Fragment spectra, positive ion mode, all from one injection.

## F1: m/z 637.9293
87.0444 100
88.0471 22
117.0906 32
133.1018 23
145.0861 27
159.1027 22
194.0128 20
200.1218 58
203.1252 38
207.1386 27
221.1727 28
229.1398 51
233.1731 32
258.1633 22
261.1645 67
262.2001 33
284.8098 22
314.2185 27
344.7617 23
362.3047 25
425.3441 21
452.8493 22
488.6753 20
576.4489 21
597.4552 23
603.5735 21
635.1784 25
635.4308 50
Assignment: Small ions: 133.1018 C10H13+, 87.0444 C4H7O2+. No formula scored well. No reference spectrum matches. Observed at 9.5 min.

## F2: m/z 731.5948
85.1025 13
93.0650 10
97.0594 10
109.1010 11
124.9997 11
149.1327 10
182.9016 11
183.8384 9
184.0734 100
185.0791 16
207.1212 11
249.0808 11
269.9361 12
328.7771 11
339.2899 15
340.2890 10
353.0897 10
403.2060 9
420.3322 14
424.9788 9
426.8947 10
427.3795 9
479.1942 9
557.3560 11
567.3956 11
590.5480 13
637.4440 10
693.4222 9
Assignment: Small ions: 149.1327 C11H17+, 109.1010 C8H13+. No formula scored well. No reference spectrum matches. Observed at 9.1 min.

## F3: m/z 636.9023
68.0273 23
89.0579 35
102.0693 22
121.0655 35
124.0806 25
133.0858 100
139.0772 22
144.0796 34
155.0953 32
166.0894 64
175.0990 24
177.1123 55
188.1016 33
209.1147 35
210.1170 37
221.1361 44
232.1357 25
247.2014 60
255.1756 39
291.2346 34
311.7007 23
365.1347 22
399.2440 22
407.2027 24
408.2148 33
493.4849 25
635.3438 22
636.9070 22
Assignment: Small ions: 121.0655 C8H9O+. No formula scored well. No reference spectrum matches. Observed at 7.1 min.

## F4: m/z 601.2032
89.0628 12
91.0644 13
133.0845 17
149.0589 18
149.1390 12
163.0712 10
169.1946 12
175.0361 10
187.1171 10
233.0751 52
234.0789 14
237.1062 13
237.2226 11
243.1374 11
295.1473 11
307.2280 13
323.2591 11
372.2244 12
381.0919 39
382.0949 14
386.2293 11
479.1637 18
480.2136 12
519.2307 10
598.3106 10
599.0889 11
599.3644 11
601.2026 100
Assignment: Small ions: 169.1946 C12H25+, 149.1390 C5H17N4O+. No formula scored well. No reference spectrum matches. Observed at 7.6 min.

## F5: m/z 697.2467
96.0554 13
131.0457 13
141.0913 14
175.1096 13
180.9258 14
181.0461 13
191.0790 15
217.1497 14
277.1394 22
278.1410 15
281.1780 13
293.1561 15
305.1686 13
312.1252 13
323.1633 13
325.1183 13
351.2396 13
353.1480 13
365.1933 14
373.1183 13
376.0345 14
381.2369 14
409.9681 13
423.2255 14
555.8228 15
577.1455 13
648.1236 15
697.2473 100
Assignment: Tentative composition C34H42NaO14+. Another ion of the same compound would help confirm this. Observed at 4.4 min.

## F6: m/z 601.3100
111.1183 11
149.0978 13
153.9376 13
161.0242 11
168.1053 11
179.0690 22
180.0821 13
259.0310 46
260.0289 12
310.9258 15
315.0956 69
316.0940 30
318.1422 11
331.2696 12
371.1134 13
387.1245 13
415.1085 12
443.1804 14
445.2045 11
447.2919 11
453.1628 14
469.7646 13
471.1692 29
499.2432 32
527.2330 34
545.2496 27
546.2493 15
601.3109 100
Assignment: Precursor loses C4H8 to 545.2496. No formula scored well. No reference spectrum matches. Observed at 8.7 min.

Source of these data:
Sample origin: Mus musculus
Mass spectrometer: maXis
Preparation in this study: Tissue and swab extracts in ethanol-water (9:1) or methanol-water (1:1) with sulfa drug internal standards; reverse phase C18 LC-MS, ESI positive, maXis impact HD QTOF.
Sex: female
Extract: ethanol-water (9:1)
Genotype: germ free
Health: healthy
Method: extraction ethanol-water (9:1); C18 positive ESI
Dataset: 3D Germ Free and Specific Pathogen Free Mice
